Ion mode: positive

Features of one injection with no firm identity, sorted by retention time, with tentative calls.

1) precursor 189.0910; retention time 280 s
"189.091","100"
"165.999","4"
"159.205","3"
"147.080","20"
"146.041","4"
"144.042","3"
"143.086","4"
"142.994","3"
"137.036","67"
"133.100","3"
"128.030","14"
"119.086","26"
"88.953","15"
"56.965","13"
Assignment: Losses from the precursor: C2H2O to 147.080. Main product ions: 147.080 C10H11O+, 143.086 C11H11+, 133.100 C10H13+, 119.086 C9H11+. Tentative composition C12H13O2+.

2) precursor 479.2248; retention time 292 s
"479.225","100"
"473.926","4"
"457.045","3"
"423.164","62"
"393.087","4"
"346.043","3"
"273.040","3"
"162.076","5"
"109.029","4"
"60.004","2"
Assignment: Losses from the precursor: C4H8 to 423.164. By mass alone: 109.029 C6H5O2+. Formula: undetermined. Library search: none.

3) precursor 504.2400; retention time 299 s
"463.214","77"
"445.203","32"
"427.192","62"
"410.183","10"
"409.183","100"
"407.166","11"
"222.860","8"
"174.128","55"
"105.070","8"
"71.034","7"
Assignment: Ranked ion formulas (unconfirmed): C18H38N3O13+ 0.62; C27H38NO6S+ 0.12. If C18H38N3O13+: peaks explained: 463.214 C16H35N2O13+, 427.192 C16H31N2O11+, 409.183 C16H29N2O10+, 174.128 C12H16N+. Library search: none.

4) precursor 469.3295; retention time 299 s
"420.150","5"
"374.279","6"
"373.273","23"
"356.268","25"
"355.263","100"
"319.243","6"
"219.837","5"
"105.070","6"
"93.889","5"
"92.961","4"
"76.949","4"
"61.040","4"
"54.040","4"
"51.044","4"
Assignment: Tentative composition C25H45N2O6+. A better scan would help confirm this. Confidence 0.61.
Chance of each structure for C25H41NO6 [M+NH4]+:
  CC(CCC(=O)O)C1CCC2C3C(O)CC4CC(OC(N)=O)CCC4(C)C3CC(O)C12C (in silico) 0.12
  something else 0.88

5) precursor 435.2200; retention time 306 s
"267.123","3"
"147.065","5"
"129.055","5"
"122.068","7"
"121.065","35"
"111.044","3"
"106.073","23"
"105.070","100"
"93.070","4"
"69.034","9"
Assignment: By mass alone: 147.065 C6H11O4+, 121.065 C8H9O+, 105.070 C8H9+, 69.034 C4H5O+. Formula: undetermined. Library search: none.

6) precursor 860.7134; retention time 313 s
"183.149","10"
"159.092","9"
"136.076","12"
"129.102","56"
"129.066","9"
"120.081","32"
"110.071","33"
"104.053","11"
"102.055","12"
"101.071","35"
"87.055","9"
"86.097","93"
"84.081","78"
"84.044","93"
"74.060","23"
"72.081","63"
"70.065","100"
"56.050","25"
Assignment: By mass alone: 129.102 C6H13N2O+, 110.071 C5H8N3+, 101.071 C4H9N2O+, 86.097 C5H12N+, 84.081 C5H10N+, 84.044 C4H6NO+, 72.081 C4H10N+, 70.065 C4H8N+. Often a marker: 110.071 (histidine immonium), 86.097 (leucine or isoleucine immonium), 84.081 (lysine or pipecolate immonium); isomers are possible. Formula: undetermined. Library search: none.

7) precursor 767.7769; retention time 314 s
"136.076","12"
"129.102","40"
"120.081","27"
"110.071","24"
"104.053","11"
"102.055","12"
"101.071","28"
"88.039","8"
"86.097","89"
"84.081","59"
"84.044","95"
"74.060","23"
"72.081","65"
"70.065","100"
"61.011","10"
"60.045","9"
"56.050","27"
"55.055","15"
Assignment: By mass alone: 129.102 C6H13N2O+, 101.071 C4H9N2O+, 86.097 C5H12N+, 84.081 C5H10N+, 84.044 C4H6NO+, 72.081 C4H10N+, 70.065 C4H8N+, 56.050 C3H6N+. Often a marker: 86.097 (leucine or isoleucine immonium), 84.081 (lysine or pipecolate immonium), 84.044 (glutamate or glutamine fragment); isomers are possible. Formula: undetermined. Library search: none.

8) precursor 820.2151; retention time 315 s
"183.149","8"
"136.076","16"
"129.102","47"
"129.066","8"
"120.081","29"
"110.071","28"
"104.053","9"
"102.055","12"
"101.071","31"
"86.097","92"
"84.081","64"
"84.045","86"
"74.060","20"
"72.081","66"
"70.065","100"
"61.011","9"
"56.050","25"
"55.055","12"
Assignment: By mass alone: 129.102 C6H13N2O+, 120.081 C8H10N+, 101.071 C4H9N2O+, 86.097 C5H12N+, 84.081 C5H10N+, 84.045 C4H6NO+, 72.081 C4H10N+, 70.065 C4H8N+. Often a marker: 120.081 (phenylalanine immonium), 86.097 (leucine or isoleucine immonium), 84.081 (lysine or pipecolate immonium); isomers are possible. Formula: undetermined. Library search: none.

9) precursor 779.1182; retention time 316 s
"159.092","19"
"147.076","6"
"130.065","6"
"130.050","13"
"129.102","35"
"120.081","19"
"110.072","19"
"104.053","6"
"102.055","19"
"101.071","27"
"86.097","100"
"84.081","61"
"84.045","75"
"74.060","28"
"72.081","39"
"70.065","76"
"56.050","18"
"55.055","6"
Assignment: By mass alone: 129.102 C6H13N2O+, 101.071 C4H9N2O+, 86.097 C5H12N+, 84.081 C5H10N+, 84.045 C4H6NO+, 74.060 C3H8NO+, 72.081 C4H10N+, 70.065 C4H8N+. Often a marker: 86.097 (leucine or isoleucine immonium), 84.081 (lysine or pipecolate immonium), 84.045 (glutamate or glutamine fragment); isomers are possible. Formula: undetermined. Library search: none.

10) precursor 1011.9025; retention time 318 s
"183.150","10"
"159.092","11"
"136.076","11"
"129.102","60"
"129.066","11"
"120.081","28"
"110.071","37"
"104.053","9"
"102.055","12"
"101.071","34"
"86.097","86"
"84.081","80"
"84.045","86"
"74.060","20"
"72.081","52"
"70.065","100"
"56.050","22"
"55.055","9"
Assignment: By mass alone: 129.102 C6H13N2O+, 110.071 C5H8N3+, 101.071 C4H9N2O+, 86.097 C5H12N+, 84.081 C5H10N+, 84.045 C4H6NO+, 72.081 C4H10N+, 70.065 C4H8N+. Often a marker: 110.071 (histidine immonium), 86.097 (leucine or isoleucine immonium), 84.081 (lysine or pipecolate immonium); isomers are possible. Formula: undetermined. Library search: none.

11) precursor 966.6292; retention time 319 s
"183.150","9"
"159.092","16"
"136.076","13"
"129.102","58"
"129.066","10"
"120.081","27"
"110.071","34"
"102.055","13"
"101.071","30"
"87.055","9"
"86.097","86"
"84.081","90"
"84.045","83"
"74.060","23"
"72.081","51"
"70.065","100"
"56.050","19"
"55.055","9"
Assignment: By mass alone: 129.102 C6H13N2O+, 110.071 C5H8N3+, 101.071 C4H9N2O+, 86.097 C5H12N+, 84.081 C5H10N+, 84.045 C4H6NO+, 72.081 C4H10N+, 70.065 C4H8N+. Often a marker: 110.071 (histidine immonium), 86.097 (leucine or isoleucine immonium), 84.081 (lysine or pipecolate immonium); isomers are possible. Formula: undetermined. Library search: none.

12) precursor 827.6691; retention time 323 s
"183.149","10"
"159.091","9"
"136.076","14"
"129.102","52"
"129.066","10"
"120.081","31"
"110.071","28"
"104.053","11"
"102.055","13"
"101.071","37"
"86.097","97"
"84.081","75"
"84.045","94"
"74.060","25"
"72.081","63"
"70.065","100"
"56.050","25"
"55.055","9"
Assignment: By mass alone: 129.102 C6H13N2O+, 120.081 C8H10N+, 101.071 C4H9N2O+, 86.097 C5H12N+, 84.081 C5H10N+, 84.045 C4H6NO+, 72.081 C4H10N+, 70.065 C4H8N+. Often a marker: 120.081 (phenylalanine immonium), 86.097 (leucine or isoleucine immonium), 84.081 (lysine or pipecolate immonium); isomers are possible. Formula: undetermined. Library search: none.

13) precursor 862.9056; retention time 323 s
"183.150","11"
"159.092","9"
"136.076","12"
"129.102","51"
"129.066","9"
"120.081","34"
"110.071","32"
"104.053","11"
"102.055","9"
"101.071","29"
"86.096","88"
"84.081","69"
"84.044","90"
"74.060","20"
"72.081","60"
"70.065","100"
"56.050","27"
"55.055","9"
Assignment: By mass alone: 129.102 C6H13N2O+, 120.081 C8H10N+, 110.071 C5H8N3+, 86.096 C5H12N+, 84.081 C5H10N+, 84.044 C4H6NO+, 72.081 C4H10N+, 70.065 C4H8N+. Often a marker: 120.081 (phenylalanine immonium), 110.071 (histidine immonium), 86.096 (leucine or isoleucine immonium); isomers are possible. Formula: undetermined. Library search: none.

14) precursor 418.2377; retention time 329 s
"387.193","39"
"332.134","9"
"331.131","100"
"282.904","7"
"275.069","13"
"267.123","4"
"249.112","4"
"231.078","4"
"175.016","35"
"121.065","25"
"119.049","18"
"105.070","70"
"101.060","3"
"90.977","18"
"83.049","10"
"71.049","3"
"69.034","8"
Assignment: By mass alone: 121.065 C8H9O+, 105.070 C8H9+, 83.049 C5H7O+, 69.034 C4H5O+. Formula: undetermined. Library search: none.

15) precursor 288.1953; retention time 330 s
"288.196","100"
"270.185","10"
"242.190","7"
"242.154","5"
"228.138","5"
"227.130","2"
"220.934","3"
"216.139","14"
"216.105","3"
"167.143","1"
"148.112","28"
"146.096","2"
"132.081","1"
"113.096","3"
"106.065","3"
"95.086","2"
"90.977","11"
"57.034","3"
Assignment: Losses from the precursor: H2O to 270.185, CH2O2 to 242.190, C2H6O to 242.154. By mass alone: 148.112 C10H14N+, 146.096 C10H12N+, 113.096 C7H13O+, 106.065 C7H8N+, 95.086 C7H11+, 57.034 C3H5O+. Formula: undetermined. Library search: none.

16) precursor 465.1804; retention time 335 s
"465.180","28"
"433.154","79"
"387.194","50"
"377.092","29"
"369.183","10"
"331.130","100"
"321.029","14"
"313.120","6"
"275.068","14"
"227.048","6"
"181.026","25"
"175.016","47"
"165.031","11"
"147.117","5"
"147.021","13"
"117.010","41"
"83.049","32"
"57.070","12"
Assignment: Losses from the precursor: CH4O to 433.154. Tentative composition C20H35O8P2+. This ion alone may not settle the call. Confidence 0.70.

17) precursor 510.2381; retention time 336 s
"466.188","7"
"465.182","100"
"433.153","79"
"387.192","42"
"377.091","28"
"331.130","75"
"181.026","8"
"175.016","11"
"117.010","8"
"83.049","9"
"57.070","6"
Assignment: Losses from the precursor: C2H7N to 465.182. By mass alone: 83.049 C5H7O+, 57.070 C4H9+. Formula: undetermined. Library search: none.

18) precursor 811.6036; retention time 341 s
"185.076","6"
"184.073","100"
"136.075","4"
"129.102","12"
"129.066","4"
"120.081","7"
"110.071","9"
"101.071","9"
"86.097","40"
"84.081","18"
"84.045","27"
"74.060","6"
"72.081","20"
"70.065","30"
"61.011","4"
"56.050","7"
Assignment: Tentatively the lipid PC 38:4 (C46H84NO8P, [M+H]+). The selected precursor is its M+1 isotope peak. Confidence 0.67.

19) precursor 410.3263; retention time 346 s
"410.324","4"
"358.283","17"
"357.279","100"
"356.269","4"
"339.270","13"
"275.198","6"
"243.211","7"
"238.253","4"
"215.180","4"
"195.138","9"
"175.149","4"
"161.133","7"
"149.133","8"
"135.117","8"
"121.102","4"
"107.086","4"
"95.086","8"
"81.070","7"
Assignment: Likely ChenoDeoxyCholic acid, CC(CCC(=O)O)C1CCC2C3C(O)CC4CC(O)CCC4(C)C3CCC12C or a close isomer (C24H40O4, [M+NH4]+). Class: Steroids and steroid derivatives. Confidence 0.84.
Chance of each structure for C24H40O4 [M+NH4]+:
  Deoxycholic acid, CC(CCC(=O)O)C1CCC2C3CCC4CC(O)CCC4(C)C3CC(O)C12C 0.20
  Hyodeoxycholic acid, CC(CCC(=O)O)C1CCC2C3CC(O)C4CC(O)CCC4(C)C3CCC12C 0.15
  ChenoDeoxyCholic acid, CC(CCC(=O)O)C1CCC2C3C(O)CC4CC(O)CCC4(C)C3CCC12C 0.11
  CC(CCC(=O)O)C1CCC2C3CCC4CC(O)CCC4(C)C3C(O)CC12C 0.07
  1beta,3alpha-Dihydroxy-5beta-cholan-24-oic Acid, CC(CCC(=O)O)C1CCC2C3CCC4CC(O)CC(O)C4(C)C3CCC12C 0.04
  something else 0.43

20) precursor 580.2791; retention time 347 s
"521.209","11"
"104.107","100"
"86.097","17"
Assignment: Tentatively the lipid LPC 20:5 (C28H48NO7P, [M+K]+). Confidence 0.60.

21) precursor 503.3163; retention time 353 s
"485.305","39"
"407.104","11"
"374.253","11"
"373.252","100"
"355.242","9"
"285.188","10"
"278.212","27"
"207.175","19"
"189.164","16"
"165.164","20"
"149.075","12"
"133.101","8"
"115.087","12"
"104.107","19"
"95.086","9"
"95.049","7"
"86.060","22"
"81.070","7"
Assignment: Losses from the precursor: H2O to 485.305. Tentative composition C25H47N2O6S+. Confidence 0.69.

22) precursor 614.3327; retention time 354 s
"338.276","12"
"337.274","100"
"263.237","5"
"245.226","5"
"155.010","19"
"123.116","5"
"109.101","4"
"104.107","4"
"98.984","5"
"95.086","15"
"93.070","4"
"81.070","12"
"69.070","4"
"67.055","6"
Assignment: Tentatively the lipid LPI 18:2 (C27H49O12P, [M+NH4]+). Confidence 0.58.

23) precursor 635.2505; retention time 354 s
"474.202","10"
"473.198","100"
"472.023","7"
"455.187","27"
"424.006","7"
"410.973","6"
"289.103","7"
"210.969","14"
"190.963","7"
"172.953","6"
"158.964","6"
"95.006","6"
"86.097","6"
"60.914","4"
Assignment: Losses from the precursor: C6H10O5 to 473.198, C6H12O6 to 455.187. By mass alone: 86.097 C5H12N+. Formula: undetermined. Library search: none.

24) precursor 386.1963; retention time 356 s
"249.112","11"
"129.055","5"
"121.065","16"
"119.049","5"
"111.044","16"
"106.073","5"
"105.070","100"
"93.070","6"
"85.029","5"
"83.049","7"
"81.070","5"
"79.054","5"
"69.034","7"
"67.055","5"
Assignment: Assigned ions: 249.112 C14H17O4+, 121.065 C8H9O+, 111.044 C6H7O2+, 105.070 C8H9+. Ion C22H28NO5+, likely [M+NH4]+ of C22H24O5; structure open. Confidence 0.74.
Chance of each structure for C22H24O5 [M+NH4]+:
  Cc1ccc(C2OCC3OC4COC(c5ccc(C)cc5)OC4C3O2)cc1 (in silico) 0.12
  something else 0.88

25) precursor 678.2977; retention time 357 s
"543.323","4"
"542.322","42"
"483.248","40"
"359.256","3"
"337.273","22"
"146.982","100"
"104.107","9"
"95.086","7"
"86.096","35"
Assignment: By mass alone: 104.107 C5H14NO+, 95.086 C7H11+, 86.096 C5H12N+. Often a marker: 86.096 (leucine or isoleucine immonium); isomers are possible. Formula: undetermined. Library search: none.
